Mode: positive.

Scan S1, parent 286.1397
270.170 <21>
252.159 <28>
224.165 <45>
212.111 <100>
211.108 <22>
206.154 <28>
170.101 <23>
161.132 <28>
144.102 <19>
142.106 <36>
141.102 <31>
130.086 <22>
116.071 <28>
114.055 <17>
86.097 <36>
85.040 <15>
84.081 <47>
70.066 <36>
Likely formula C12H19N3O5 ([M+H]+, ion C12H20N3O5+). A better scan would help confirm this. Retention time: 8.2 min.
Fragment ions: 211.108 C10H15N2O3+ loss of C2H5NO2 | 144.102 C7H14NO2+ | 141.102 C7H13N2O+ | 130.086 C6H12NO2+ | 116.071 C5H10NO2+ | 114.055 C5H8NO2+ | 86.097 C5H12N+ | 85.040 C3H5N2O+ | 84.081 C5H10N+ | 70.066 C4H8N+

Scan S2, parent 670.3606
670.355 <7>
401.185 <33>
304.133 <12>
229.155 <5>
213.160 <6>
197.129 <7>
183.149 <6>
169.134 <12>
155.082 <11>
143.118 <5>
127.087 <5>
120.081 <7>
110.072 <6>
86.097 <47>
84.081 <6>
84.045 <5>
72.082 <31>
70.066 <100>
By mass alone: 169.134 C9H17N2O+, 155.082 C7H11N2O2+, 127.087 C6H11N2O+, 120.081 C8H10N+, 110.072 C5H8N3+, 86.097 C5H12N+, 84.081 C5H10N+, 84.045 C4H6NO+. Often a marker: 86.097 (leucine or isoleucine immonium); isomers are possible. No formula scored well. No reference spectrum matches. Retention time: 8.2 min.

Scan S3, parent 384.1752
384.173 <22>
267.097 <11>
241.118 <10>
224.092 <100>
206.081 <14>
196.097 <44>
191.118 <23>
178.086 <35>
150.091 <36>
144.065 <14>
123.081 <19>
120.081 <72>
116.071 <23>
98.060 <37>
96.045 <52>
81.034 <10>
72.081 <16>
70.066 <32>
By mass alone: 150.091 C9H12NO+, 144.065 C6H10NO3+, 123.081 C8H11O+, 120.081 C8H10N+, 116.071 C5H10NO2+, 98.060 C5H8NO+, 96.045 C5H6NO+, 81.034 C5H5O+, 72.081 C4H10N+, 70.066 C4H8N+. Often a marker: 120.081 (phenylalanine immonium), 70.066 (proline immonium); isomers are possible. Tentative formulas, best first: C17H26N3O7+ (score 0.29, explains 100%). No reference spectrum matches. Retention time: 8.3 min.

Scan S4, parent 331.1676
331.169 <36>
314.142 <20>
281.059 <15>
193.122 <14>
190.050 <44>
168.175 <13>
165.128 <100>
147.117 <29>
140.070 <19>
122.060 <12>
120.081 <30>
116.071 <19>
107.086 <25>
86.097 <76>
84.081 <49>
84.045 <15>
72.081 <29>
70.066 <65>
Ion formula probably C15H27N2O4S+. Retention time: 8.3 min.
Fragment ions: 331.169 C15H27N2O4S+ precursor | 314.142 C15H24NO4S+ loss of NH3 | 193.122 C12H17O2+ | 168.175 C11H22N+ | 165.128 C11H17O+ | 147.117 C11H15+ | 140.070 C7H10NO2+ | 122.060 C7H8NO+ | 120.081 C8H10N+ | 116.071 C5H10NO2+ | 107.086 C8H11+ | 86.097 C5H12N+ | 84.081 C5H10N+ | 84.045 C4H6NO+ | 72.081 C4H10N+ | 70.066 C4H8N+

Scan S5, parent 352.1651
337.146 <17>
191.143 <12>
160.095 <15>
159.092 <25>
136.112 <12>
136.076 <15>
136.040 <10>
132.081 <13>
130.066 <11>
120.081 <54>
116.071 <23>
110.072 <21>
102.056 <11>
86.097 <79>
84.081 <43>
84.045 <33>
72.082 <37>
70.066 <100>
[M+H]+ of C20H21N3O3; probably H-phe-trp-oh, NC(Cc1ccccc1)C(=O)NC(Cc1c[nH]c2ccccc12)C(=O)O or a near isomer. A better scan would help confirm this. Retention time: 8.3 min.
Fragment ions: 159.092 C10H11N2+ | 136.112 C9H14N+ | 136.076 C8H10NO+ | 136.040 C7H6NO2+ | 132.081 C9H10N+ | 130.066 C9H8N+ | 120.081 C8H10N+ | 116.071 C5H10NO2+ | 110.072 C5H8N3+ | 102.056 C4H8NO2+ | 86.097 C5H12N+ | 84.081 C5H10N+ | 84.045 C4H6NO+ | 72.082 C4H10N+ | 70.066 C4H8N+
Chance of each structure for C20H21N3O3 [M+H]+: H-phe-trp-oh, NC(Cc1ccccc1)C(=O)NC(Cc1c[nH]c2ccccc12)C(=O)O, p=0.72 | other, p=0.28

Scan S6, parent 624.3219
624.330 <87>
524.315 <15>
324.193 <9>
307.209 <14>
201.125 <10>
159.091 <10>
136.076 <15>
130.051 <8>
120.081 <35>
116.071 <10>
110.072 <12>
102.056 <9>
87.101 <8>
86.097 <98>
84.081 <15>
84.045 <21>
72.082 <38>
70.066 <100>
By mass alone: 136.076 C8H10NO+, 130.051 C5H8NO3+, 120.081 C8H10N+, 116.071 C5H10NO2+, 110.072 C5H8N3+, 102.056 C4H8NO2+, 86.097 C5H12N+, 84.081 C5H10N+, 84.045 C4H6NO+. Often a marker: 136.076 (tyrosine immonium), 120.081 (phenylalanine immonium), 86.097 (leucine or isoleucine immonium); isomers are possible. No formula scored well. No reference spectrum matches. Retention time: 8.3 min.

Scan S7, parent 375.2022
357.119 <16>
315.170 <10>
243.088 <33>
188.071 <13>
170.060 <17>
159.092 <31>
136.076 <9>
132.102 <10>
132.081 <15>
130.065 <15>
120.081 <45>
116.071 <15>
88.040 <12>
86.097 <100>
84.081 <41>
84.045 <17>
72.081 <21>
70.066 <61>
Likely formula C19H26N4O4 ([M+H]+, ion C19H27N4O4+). A better scan would help confirm this. Retention time: 8.4 min.
Fragment ions: 315.170 C18H23N2O3+ loss of CH4N2O | 243.088 C12H11N4O2+ | 188.071 C11H10NO2+ | 170.060 C11H8NO+ | 159.092 C10H11N2+ | 136.076 C8H10NO+ | 132.102 C6H14NO2+ | 132.081 C9H10N+ | 130.065 C9H8N+ | 120.081 C8H10N+ | 116.071 C5H10NO2+ | 88.040 C3H6NO2+ | 86.097 C5H12N+ | 84.081 C5H10N+ | 84.045 C4H6NO+ | 72.081 C4H10N+ | 70.066 C4H8N+
Chance of each structure for C19H26N4O4 [M+H]+: CCC(C)C(N)C(=O)NCC(=O)NC(Cc1c[nH]c2ccccc12)C(=O)O, p=0.20 | other, p=0.80

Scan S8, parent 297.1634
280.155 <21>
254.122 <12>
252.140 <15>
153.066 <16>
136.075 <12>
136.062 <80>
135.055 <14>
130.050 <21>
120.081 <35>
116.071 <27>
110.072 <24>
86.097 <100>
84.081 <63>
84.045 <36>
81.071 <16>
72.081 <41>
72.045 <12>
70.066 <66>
By mass alone: 153.066 C7H9N2O2+, 120.081 C8H10N+, 116.071 C5H10NO2+, 110.072 C5H8N3+, 86.097 C5H12N+, 84.081 C5H10N+, 84.045 C4H6NO+, 81.071 C6H9+, 72.081 C4H10N+, 70.066 C4H8N+. Often a marker: 120.081 (phenylalanine immonium), 110.072 (histidine immonium), 86.097 (leucine or isoleucine immonium); isomers are possible. No formula scored well. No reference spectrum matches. Retention time: 8.4 min.

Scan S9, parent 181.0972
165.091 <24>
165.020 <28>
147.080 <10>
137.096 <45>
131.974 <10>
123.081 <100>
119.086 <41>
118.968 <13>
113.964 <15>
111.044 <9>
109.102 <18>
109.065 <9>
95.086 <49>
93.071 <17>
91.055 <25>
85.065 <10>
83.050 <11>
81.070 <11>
Ion formula probably C9H13N2O2+. Retention time: 8.4 min.
Fragment ions: 123.081 C8H11O+ loss of CH2N2O | 111.044 C6H7O2+ loss of C3H6N2 | 109.102 C8H13+ loss of CN2O2 | 109.065 C7H9O+ loss of C2H4N2O | 95.086 C7H11+ loss of C2H2N2O2 | 93.071 C7H9+ loss of C2H4N2O2 | 91.055 C7H7+ loss of C2H6N2O2 | 85.065 C5H9O+ loss of C4H4N2O | 83.050 C5H7O+ loss of C4H6N2O | 81.070 C6H9+

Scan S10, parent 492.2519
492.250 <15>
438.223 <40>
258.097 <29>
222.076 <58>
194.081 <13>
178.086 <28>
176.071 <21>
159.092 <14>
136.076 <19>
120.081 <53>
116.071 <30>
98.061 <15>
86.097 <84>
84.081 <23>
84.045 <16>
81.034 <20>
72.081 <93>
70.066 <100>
By mass alone: 159.092 C10H11N2+, 136.076 C8H10NO+, 120.081 C8H10N+, 116.071 C5H10NO2+, 98.061 C5H8NO+, 86.097 C5H12N+, 84.081 C5H10N+, 84.045 C4H6NO+, 81.034 C5H5O+, 72.081 C4H10N+, 70.066 C4H8N+. Often a marker: 136.076 (tyrosine immonium), 120.081 (phenylalanine immonium), 86.097 (leucine or isoleucine immonium); isomers are possible. Tentative formulas, best first: C25H38N3O5S+ (score 0.32, explains 95%). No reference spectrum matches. Retention time: 8.4 min.

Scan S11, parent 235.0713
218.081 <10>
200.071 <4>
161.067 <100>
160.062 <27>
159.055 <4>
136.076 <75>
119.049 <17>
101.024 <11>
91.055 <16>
By mass alone: 160.062 C7H6N5+, 136.076 C8H10NO+, 101.024 C4H5O3+, 91.055 C7H7+. Often a marker: 136.076 (tyrosine immonium), 91.055 (benzyl or tropylium); isomers are possible. No formula scored well. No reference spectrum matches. Retention time: 8.4 min.

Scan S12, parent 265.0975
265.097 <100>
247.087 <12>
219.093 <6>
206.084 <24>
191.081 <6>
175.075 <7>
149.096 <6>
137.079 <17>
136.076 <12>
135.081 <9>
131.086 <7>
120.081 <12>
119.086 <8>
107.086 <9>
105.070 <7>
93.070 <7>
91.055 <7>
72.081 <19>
Ion formula C16H13N2O2+; adduct and structure open. A better scan would help confirm this. Retention time: 8.4 min.

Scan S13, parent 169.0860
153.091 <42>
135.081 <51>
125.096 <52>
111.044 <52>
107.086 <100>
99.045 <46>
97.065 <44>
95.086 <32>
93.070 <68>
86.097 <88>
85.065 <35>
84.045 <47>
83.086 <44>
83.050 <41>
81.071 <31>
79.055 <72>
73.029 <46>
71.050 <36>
Precursor loses CO2 to 125.096, C2H2O3 to 95.086, C3H2O3 to 83.086. By mass alone: 135.081 C9H11O+, 125.096 C8H13O+, 111.044 C6H7O2+, 107.086 C8H11+, 99.045 C5H7O2+, 97.065 C6H9O+, 95.086 C7H11+, 93.070 C7H9+, 85.065 C5H9O+, 83.086 C6H11+, 83.050 C5H7O+, 81.071 C6H9+, 79.055 C6H7+, 73.029 C3H5O2+, 71.050 C4H7O+. No formula scored well. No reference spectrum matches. Retention time: 8.5 min.

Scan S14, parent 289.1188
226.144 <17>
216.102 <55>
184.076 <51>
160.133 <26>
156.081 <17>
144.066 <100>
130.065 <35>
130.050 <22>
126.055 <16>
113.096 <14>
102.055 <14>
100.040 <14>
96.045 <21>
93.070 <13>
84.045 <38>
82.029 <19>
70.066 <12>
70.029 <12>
Tentative formulas, best first: C15H17N2O4+ (score 0.62, explains 87%). If right, neutral C15H16N2O4, [M+H]+. Assuming C15H17N2O4+: peaks explained: 216.102 C13H14NO2+, 184.076 C12H10NO+, 156.081 C11H10N+, 144.066 C6H10NO3+, 130.065 C9H8N+, 130.050 C5H8NO3+, 126.055 C6H8NO2+, 113.096 C7H13O+, 102.055 C4H8NO2+, 100.040 C4H6NO2+, 96.045 C5H6NO+, 93.070 C7H9+, 84.045 C4H6NO+, 82.029 C4H4NO+, 70.066 C4H8N+, 70.029 C3H4NO+. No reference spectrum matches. Retention time: 8.5 min.

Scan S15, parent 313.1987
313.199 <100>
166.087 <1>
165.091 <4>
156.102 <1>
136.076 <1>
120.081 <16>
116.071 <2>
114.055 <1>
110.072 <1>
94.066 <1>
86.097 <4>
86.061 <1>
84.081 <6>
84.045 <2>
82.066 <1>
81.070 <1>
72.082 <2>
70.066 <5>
By mass alone: 136.076 C8H10NO+, 120.081 C8H10N+, 110.072 C5H8N3+, 94.066 C6H8N+, 86.097 C5H12N+, 86.061 C4H8NO+, 84.081 C5H10N+, 84.045 C4H6NO+, 82.066 C5H8N+, 81.070 C6H9+, 70.066 C4H8N+. Often a marker: 120.081 (phenylalanine immonium), 86.097 (leucine or isoleucine immonium), 84.081 (lysine or pipecolate immonium); isomers are possible. No formula scored well. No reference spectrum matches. Retention time: 8.5 min.

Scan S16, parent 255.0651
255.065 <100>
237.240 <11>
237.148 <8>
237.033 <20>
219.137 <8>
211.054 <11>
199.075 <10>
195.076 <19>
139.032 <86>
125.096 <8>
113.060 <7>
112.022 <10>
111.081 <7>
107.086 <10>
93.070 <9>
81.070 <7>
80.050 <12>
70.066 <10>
By mass alone: 113.060 C6H9O2+, 111.081 C7H11O+, 93.070 C7H9+, 81.070 C6H9+, 80.050 C5H6N+, 70.066 C4H8N+. No formula scored well. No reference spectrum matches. Retention time: 8.5 min.

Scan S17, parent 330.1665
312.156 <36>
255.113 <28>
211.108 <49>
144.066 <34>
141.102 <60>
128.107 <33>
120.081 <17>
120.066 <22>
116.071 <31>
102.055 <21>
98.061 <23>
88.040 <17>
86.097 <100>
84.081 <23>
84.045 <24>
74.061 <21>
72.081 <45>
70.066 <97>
Likely formula C14H23N3O6 ([M+H]+, ion C14H24N3O6+). Retention time: 8.5 min.
Fragment ions: 312.156 C14H22N3O5+ loss of H2O | 211.108 C10H15N2O3+ | 144.066 C6H10NO3+ | 141.102 C7H13N2O+ | 128.107 C7H14NO+ | 120.081 C8H10N+ | 120.066 C4H10NO3+ | 116.071 C5H10NO2+ | 102.055 C4H8NO2+ | 98.061 C5H8NO+ | 88.040 C3H6NO2+ | 86.097 C5H12N+ | 84.081 C5H10N+ | 84.045 C4H6NO+ | 74.061 C3H8NO+ | 72.081 C4H10N+ | 70.066 C4H8N+

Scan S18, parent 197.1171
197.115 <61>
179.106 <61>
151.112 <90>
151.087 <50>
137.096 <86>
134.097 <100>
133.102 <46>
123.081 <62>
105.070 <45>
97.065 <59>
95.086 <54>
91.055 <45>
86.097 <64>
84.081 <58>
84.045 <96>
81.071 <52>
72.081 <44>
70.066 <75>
Precursor loses H2O to 179.106, CH2O2 to 151.112, C2H4O2 to 137.096, CH2O2 + H2O to 133.102. By mass alone: 151.112 C10H15O+, 151.087 C8H11N2O+, 137.096 C9H13O+, 134.097 C9H12N+, 133.102 C10H13+, 123.081 C8H11O+, 105.070 C8H9+, 97.065 C6H9O+, 95.086 C7H11+, 91.055 C7H7+, 86.097 C5H12N+, 81.071 C6H9+, 72.081 C4H10N+. Often a marker: 91.055 (benzyl or tropylium), 86.097 (leucine or isoleucine immonium); isomers are possible. No formula scored well. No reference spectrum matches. Retention time: 8.5 min.

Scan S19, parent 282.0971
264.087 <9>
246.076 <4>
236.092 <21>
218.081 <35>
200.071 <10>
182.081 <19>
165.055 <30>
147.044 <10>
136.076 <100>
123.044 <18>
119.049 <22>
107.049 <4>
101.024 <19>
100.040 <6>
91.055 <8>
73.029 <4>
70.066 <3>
[M+H]+ of C13H15NO6, probably O=C(O)CCC(=O)NC(Cc1ccc(O)cc1)C(=O)O. Class: Carboxylic acids and derivatives. Retention time: 8.5 min.
Fragment ions: 264.087 C13H14NO5+ loss of H2O | 236.092 C12H14NO4+ loss of CH2O2 | 218.081 C12H12NO3+ loss of CH2O2 + H2O | 200.071 C12H10NO2+ loss of CH6O4 | 182.081 C9H12NO3+ (piece *NC(Cc1ccc(O)cc1)C(=O)O) | 165.055 C9H9O3+ (piece *C(Cc1ccc(O)cc1)C(=O)O) | 147.044 C9H7O2+ | 136.076 C8H10NO+ tyrosine immonium | 123.044 C7H7O2+ | 119.049 C8H7O+ | 101.024 C4H5O3+ (piece *C(=O)CCC(=O)O) | 100.040 C4H6NO2+ | 91.055 C7H7+ benzyl/tropylium | 73.029 C3H5O2+
Chance of each structure for C13H15NO6 [M+H]+: O=C(O)CCC(=O)NC(Cc1ccc(O)cc1)C(=O)O, p=0.74 | other, p=0.26

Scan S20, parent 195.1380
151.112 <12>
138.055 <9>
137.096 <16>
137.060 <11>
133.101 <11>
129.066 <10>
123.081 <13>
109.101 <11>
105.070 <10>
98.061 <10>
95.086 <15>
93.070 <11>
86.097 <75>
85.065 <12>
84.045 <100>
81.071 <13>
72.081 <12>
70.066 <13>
By mass alone: 151.112 C10H15O+, 137.096 C9H13O+, 133.101 C10H13+, 123.081 C8H11O+, 109.101 C8H13+, 105.070 C8H9+, 95.086 C7H11+, 93.070 C7H9+, 86.097 C5H12N+, 85.065 C5H9O+, 81.071 C6H9+, 72.081 C4H10N+. Often a marker: 86.097 (leucine or isoleucine immonium); isomers are possible. No formula scored well. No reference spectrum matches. Retention time: 8.6 min.

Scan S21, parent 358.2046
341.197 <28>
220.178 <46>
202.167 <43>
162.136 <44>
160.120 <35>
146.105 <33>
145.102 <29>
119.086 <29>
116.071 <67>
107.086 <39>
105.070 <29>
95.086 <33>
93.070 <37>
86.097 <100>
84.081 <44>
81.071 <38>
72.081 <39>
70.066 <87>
Tentative formulas, best first: C18H32NO4S+ (score 0.55, explains 67%). If right, neutral C18H31NO4S, [M+H]+. Assuming C18H32NO4S+: peaks explained: 145.102 C11H13+, 119.086 C9H11+, 116.071 C5H10NO2+, 107.086 C8H11+, 105.070 C8H9+, 95.086 C7H11+, 93.070 C7H9+, 86.097 C5H12N+, 84.081 C5H10N+, 81.071 C6H9+, 72.081 C4H10N+, 70.066 C4H8N+. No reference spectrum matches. Retention time: 8.6 min.

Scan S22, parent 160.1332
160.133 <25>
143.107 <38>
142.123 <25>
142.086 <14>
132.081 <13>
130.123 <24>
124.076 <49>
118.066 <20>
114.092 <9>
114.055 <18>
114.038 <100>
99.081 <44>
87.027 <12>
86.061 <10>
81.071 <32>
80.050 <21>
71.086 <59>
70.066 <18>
Ion formula C8H18NO2+; adduct and structure open. A better scan would help confirm this. Retention time: 8.7 min.
Fragment ions: 160.133 C8H18NO2+ precursor | 143.107 C8H15O2+ loss of NH3 | 142.123 C8H16NO+ loss of H2O | 130.123 C7H16NO+ loss of CH2O | 114.092 C6H12NO+ loss of C2H6O | 99.081 C6H11O+ loss of C2H7NO | 86.061 C4H8NO+ loss of C4H10O | 81.071 C6H9+ loss of C2H9NO2 | 80.050 C5H6N+ loss of C3H12O2 | 71.086 C5H11+ loss of C3H7NO2 | 70.066 C4H8N+ loss of C4H10O2

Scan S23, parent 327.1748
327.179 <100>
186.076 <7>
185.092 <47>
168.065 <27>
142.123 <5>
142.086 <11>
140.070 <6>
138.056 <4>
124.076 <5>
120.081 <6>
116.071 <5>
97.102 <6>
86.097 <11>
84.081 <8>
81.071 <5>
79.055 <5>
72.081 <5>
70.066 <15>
By mass alone: 168.065 C8H10NO3+, 142.123 C8H16NO+, 142.086 C7H12NO2+, 138.056 C7H8NO2+, 124.076 C7H10NO+, 120.081 C8H10N+, 116.071 C5H10NO2+, 97.102 C7H13+, 86.097 C5H12N+, 84.081 C5H10N+, 81.071 C6H9+, 79.055 C6H7+, 72.081 C4H10N+. Often a marker: 86.097 (leucine or isoleucine immonium), 84.081 (lysine or pipecolate immonium); isomers are possible. No formula scored well. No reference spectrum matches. Retention time: 8.7 min.

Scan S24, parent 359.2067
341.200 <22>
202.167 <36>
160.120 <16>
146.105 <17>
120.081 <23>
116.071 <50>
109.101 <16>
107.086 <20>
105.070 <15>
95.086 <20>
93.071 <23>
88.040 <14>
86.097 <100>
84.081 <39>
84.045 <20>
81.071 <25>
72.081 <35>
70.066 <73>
By mass alone: 120.081 C8H10N+, 116.071 C5H10NO2+, 109.101 C8H13+, 107.086 C8H11+, 105.070 C8H9+, 95.086 C7H11+, 93.071 C7H9+, 88.040 C3H6NO2+, 86.097 C5H12N+, 84.081 C5H10N+, 84.045 C4H6NO+, 81.071 C6H9+, 72.081 C4H10N+. Often a marker: 120.081 (phenylalanine immonium), 86.097 (leucine or isoleucine immonium), 84.081 (lysine or pipecolate immonium); isomers are possible. No formula scored well. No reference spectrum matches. Retention time: 8.7 min.

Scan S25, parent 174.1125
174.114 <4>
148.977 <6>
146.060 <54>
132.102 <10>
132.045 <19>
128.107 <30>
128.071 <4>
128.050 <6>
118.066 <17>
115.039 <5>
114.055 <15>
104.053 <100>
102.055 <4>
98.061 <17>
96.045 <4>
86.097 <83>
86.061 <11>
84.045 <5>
Likely formula C8H15NO3 ([M+H]+, ion C8H16NO3+). Retention time: 8.7 min.

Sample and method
Sample origin: Streptomyces clavuligerus
MS platform: Q Exactive
Extract: methanol
Genotype: nocE overexpression
Project: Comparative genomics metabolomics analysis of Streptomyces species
